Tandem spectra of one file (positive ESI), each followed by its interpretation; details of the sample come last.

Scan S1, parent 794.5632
89.0640 ... 897
103.0729 ... 758
145.1252 ... 668
146.9807 ... 1092
164.9880 ... 611
184.0738 ... 10000 C5H15NO4P+
185.0769 ... 1125
453.2457 ... 644
605.5789 ... 676
733.5222 ... 905
-> Best ion formula, uncertain: C45H81NO8P+. RT = 8.8 min

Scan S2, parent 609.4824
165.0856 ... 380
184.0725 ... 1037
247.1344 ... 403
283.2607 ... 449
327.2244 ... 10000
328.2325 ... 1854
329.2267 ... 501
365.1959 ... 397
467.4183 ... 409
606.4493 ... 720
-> Best ion formula, uncertain: C40H65O4+. This ion alone may not settle the call. Much of the strong signal is not assigned to this ion. RT = 8.9 min

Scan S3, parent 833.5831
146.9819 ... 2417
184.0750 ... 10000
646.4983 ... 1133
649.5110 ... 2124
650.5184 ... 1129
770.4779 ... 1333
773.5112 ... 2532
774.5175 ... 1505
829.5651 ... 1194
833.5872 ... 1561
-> Probably PC 40:7, C48H82NO8P, as [M+H]+. What was isolated is the M+1 isotope of that ion. RT = 8.9 min

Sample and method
Species: Mus musculus
MS platform: maXis 4G
Material: duodenum
Extract: methanol-water (7:3)
Treatment: glycocholic acid gavage
Title: Bile acids gavage experiment
